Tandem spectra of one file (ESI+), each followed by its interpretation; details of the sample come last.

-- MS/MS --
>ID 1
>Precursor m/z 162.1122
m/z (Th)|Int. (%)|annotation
102.0370|4|
102.0895|68|
103.0168|10|
103.0387|100|C4H7O3+
103.0967|9|
104.0410|5|
110.0726|5|
120.0889|4|
129.0780|3|
142.0740|3|
162.1118|71|C7H16NO3+ precursor
Ion C7H16NO3+, likely [M]+ of C7H16NO3; structure open. This scan alone may not settle the call. RT = 16 s.
Ranked candidates for C7H16NO3 [M]+: 0.12 CC(=O)OC(O)C[N+](C)(C)C (in silico); 0.10 Carnitine, C[N+](C)(C)CC(O)CC(=O)O; 0.06 (2-hydroxy-3-methoxy-3-oxopropyl)-trimethylazanium, COC(=O)C(O)C[N+](C)(C)C; 0.72 not listed

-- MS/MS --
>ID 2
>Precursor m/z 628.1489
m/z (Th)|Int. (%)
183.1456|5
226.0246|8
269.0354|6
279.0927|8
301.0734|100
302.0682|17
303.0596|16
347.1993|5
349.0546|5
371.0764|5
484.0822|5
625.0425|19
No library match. Candidate ion formulas, none certain: C26H30NO17+ (84% of fragment height). If C26H30NO17+: peaks explained: 371.0764 C19H15O8+, 349.0546 C16H13O9+. RT = 158 s

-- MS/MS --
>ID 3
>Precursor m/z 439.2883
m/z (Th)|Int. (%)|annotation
116.0701|21|C5H10NO2+
187.0479|3|
199.1803|8|C11H23N2O+
200.1214|3|
213.0513|4|
213.1231|100|C10H17N2O3+
214.1261|14|
215.1368|4|
227.1774|4|
229.1311|3|
263.3240|3|
320.1424|2|
335.1560|3|
437.2334|5|
[M+H]+ of C22H38N4O5; a weak lead is CCC(C)C(N)C(=O)NC(CC(C)C)C(=O)N1CCCC1C(=O)N1CCCC1C(=O)O or something close to it. RT = 170 s.
Ranked candidates for C22H38N4O5 [M+H]+: 0.15 CCC(C)C(N)C(=O)NC(CC(C)C)C(=O)N1CCCC1C(=O)N1CCCC1C(=O)O; 0.06 CCC(C)C(NC(=O)C(N)CC(C)C)C(=O)N1CCCC1C(=O)N1CCCC1C(=O)O (in silico); 0.05 CC(C)CC(N)C(=O)NC(CC(C)C)C(=O)N1CCCC1C(=O)N1CCCC1C(=O)O (in silico); 0.04 CCC(C)C(N)C(=O)NC(C(=O)N1CCCC1C(=O)N1CCCC1C(=O)O)C(C)CC (in silico); 0.70 not listed

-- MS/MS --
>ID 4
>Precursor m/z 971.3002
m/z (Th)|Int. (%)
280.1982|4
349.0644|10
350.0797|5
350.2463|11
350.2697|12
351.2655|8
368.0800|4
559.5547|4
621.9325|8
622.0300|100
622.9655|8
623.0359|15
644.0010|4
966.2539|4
Tentative composition C48H52NaO20+. This ion alone may not settle the call. RT = 222 s

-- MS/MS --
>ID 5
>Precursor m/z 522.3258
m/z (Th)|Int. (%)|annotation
148.0027|100|
150.0028|8|
319.2250|6|C20H31O3+
359.2338|5|C26H31O+
377.2456|6|C26H33O2+
484.1907|6|
484.2497|25|
485.2483|9|
486.2704|11|
487.2711|7|
502.2470|5|
504.2669|10|
520.2385|6|
520.2756|9|
Ion C29H48NO5S+, likely [M+H-2H2O]+ of C29H51NO7S; structure open. Class: Steroids and steroid derivatives. This scan alone may not settle the call. RT = 274 s

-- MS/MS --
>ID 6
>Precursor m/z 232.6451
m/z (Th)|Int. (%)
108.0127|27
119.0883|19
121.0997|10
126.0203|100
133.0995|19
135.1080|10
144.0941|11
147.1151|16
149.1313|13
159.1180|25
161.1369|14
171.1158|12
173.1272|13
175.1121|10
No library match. No formula scored well. RT = 282 s

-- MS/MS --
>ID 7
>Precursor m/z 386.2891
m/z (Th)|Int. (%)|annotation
95.0630|11|
95.0846|57|C7H11+
97.0936|8|
109.1005|68|C8H13+
110.1051|19|
123.1164|13|C9H15+
144.1008|44|C7H14NO2+
165.1630|36|C12H21+
183.1449|8|
183.1751|34|C12H23O+
184.1778|12|
327.0757|14|
328.0851|10|
386.2876|100|C21H40NO5+ precursor
Ion C21H40NO5+, likely [M+H]+ of C21H39NO5; structure open. RT = 290 s

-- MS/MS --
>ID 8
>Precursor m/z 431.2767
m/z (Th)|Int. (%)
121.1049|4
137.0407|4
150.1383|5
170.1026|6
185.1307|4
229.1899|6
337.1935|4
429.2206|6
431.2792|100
The ion is C24H40NaO5+. This scan alone may not settle the call. RT = 297 s

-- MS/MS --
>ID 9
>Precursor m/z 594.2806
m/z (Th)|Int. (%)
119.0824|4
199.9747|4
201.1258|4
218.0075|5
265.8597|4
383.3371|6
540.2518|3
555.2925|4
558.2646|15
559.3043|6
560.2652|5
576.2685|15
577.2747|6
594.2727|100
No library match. No formula scored well. Mass differences fit H2O to 576.2685, 3 H2O to 540.2518. RT = 304 s

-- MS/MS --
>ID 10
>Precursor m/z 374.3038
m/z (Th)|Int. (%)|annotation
107.0853|36|C8H11+
147.1165|44|C11H15+
149.1314|47|C11H17+
159.1166|41|C12H15+
161.1347|44|
163.1130|44|C11H15O+
175.1479|63|C13H19+
177.1272|62|C12H17O+
187.1505|35|
201.1650|100|C15H21+
215.1790|61|C16H23+
321.2560|57|C24H33+
339.2640|64|
356.2967|60|C24H38NO+
Tentative composition C24H40NO2+. Class: Steroids and steroid derivatives. RT = 305 s.
Ranked candidates: 0.17 CC(CCC(N)=O)C1CCC2C3CC=C4CC(O)CCC4(C)C3CCC12C as [M+H]+; 0.08 CC(CCC(N)=O)C1CCC2C3C(O)CC4CC(O)CCC4(C)C3CCC12C as [M+H-H2O]+; 0.05 CC(CCC(N)=O)C1CCC2C3CC(O)C4CC(O)CCC4(C)C3CCC12C as [M+H-H2O]+ (in silico); 0.70 not listed

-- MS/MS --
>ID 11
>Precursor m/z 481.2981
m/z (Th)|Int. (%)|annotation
107.0847|45|C8H11+
145.1015|32|C11H13+
147.1160|78|C11H15+
159.1135|36|
161.1320|43|C12H17+
173.1312|48|C13H17+
175.1441|30|
201.1637|29|C15H21+
215.1820|32|C13H27S+
231.1792|30|C13H27OS+
253.1940|31|C19H25+
257.2249|40|C19H29+
365.3191|100|
383.3289|63|C27H43O+
Ion C27H45O5S+, likely [M+H-2H2O]+ of C27H48O7S; structure open. Class: Steroids and steroid derivatives. RT = 326 s

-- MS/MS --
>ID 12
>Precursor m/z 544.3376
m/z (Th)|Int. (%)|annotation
104.1071|23|C5H14NO+
120.0828|5|
125.0013|11|
145.0947|4|
146.9776|6|
163.1056|4|
166.0853|7|C9H12NO2+
168.1399|4|
184.0715|100|C5H15NO4P+
185.0706|7|
203.1730|5|
337.2712|5|C21H37O3+
368.3378|6|
474.3463|5|
Tentatively the lipid LPC 20:4 (C28H50NO7P, [M+H]+). RT = 346 s

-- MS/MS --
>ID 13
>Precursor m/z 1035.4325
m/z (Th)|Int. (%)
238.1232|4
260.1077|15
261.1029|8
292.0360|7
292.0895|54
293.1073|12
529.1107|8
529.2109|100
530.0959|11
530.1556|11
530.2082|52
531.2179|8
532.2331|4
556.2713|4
The ion is C64H60N4NaO8+. Some main peaks are unassigned, so the spectrum may be mixed. RT = 359 s

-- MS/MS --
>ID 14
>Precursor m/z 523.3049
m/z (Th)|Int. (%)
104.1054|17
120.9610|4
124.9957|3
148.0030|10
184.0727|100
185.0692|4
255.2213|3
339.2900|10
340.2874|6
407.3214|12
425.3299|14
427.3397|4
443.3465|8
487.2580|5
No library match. No formula scored well. Mass differences fit H3PO4 to 425.3299. By mass alone: 104.1054 C5H14NO+. RT = 364 s

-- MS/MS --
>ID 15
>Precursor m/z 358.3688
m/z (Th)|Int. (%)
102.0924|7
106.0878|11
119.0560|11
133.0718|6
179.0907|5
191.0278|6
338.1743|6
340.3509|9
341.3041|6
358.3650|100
The ion is C22H48NO2+. This scan alone may not settle the call. RT = 366 s

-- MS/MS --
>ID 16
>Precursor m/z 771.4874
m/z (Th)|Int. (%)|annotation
157.0647|1|C11H9O+
184.0726|3|C5H15NO4P+
185.0736|2|
313.1765|1|
319.9199|1|
598.2142|1|
732.4028|1|
771.4871|100|C40H72N2O10P+ precursor
Tentatively the lipid PS 34:5 (C40H68NO10P, [M+NH4]+). This scan alone may not settle the call. RT = 385 s

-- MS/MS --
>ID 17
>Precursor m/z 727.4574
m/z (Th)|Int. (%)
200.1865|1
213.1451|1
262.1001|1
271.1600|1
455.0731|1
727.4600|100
Tentative composition C37H68NaO12+. This ion alone may not settle the call. RT = 386 s

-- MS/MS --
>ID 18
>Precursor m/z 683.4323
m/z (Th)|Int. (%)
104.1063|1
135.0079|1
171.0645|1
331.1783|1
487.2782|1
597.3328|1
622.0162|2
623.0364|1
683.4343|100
Tentative composition C35H64NaO11+. This ion alone may not settle the call. RT = 386 s

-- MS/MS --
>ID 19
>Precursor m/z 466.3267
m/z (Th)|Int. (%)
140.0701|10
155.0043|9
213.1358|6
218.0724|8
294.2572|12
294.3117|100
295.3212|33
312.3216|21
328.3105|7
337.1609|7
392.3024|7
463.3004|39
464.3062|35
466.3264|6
The ion is C23H49NO6P+. RT = 394 s

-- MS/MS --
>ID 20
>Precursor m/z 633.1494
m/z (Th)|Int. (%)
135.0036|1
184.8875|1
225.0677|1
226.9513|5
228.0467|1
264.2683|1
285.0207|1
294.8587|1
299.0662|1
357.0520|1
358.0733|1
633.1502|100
Reads as siloxane background ion. This scan alone may not settle the call. RT = 486 s

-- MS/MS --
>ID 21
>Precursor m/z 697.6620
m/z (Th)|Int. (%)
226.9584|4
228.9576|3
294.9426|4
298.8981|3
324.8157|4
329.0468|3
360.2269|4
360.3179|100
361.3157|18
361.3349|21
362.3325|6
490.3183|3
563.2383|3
The ion is C44H86N2NaO2+. This ion alone may not settle the call. Some main peaks are unassigned, so the spectrum may be mixed. RT = 495 s

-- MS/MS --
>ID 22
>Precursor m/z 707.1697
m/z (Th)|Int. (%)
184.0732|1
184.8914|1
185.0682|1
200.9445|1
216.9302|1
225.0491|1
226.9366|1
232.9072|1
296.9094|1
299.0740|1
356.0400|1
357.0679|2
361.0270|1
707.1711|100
Reads as siloxane background ion. This scan alone may not settle the call. RT = 512 s

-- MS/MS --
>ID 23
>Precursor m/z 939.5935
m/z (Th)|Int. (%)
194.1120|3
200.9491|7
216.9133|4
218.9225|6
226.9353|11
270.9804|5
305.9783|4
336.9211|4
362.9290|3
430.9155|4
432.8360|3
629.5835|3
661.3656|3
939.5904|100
Tentative composition C51H88O13P+. This scan alone may not settle the call. RT = 514 s

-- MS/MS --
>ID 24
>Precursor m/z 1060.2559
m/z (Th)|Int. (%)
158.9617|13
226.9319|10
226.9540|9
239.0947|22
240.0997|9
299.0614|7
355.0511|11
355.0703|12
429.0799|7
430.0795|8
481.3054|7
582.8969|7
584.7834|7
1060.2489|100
Reads as siloxane background ion. This scan alone may not settle the call. RT = 529 s

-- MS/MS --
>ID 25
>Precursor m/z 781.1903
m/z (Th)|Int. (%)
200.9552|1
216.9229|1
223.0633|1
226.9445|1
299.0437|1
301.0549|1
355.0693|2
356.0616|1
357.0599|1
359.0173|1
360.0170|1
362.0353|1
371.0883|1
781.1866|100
Reads as siloxane background ion. This scan alone may not settle the call. RT = 534 s

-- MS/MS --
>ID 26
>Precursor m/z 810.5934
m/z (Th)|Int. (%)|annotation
121.1031|7|
135.0018|15|
146.9828|25|C4H4O4P+
158.9586|13|
184.0719|100|C5H15NO4P+
200.9501|52|
216.9221|20|
226.9516|12|
627.5176|13|
628.5511|7|
750.6305|7|
751.4937|7|
751.5356|8|
810.5921|9|C46H85NO8P+ precursor
Tentative composition C46H85NO8P+. RT = 537 s

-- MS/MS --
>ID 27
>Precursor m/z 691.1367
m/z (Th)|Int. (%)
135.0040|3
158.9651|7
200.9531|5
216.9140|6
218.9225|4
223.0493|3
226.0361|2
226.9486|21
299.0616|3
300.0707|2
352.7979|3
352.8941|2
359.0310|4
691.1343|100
Reads as inorganic or metal-containing ion. This scan alone may not settle the call. RT = 544 s

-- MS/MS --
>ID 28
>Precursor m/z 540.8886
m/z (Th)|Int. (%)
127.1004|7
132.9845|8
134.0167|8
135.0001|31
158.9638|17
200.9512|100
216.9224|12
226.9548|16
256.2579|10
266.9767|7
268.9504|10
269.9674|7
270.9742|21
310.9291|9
Reads as inorganic or metal-containing ion. RT = 555 s

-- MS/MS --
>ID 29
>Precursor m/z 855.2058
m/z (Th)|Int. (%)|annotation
200.9504|2|C2HO11+
218.9234|1|
226.9493|7|
244.9766|1|
299.0246|1|C8H11O12+
299.0607|3|
310.9220|1|
355.0672|3|C15H15O10+
357.0450|2|
357.0696|2|
359.0247|1|
360.0262|1|
371.0889|2|
855.2058|100|C42H40NaO18+ precursor
Tentative composition C42H40NaO18+. This scan alone may not settle the call. RT = 556 s

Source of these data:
Source given for the study: animalia
Instrument: maXis
Preparation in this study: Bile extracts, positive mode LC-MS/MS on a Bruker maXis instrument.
Method: positive mode LC-MS/MS, maXis
Material: bile
Dataset: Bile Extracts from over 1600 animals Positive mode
Tags: Bile Acids, Animals, Bile Salts
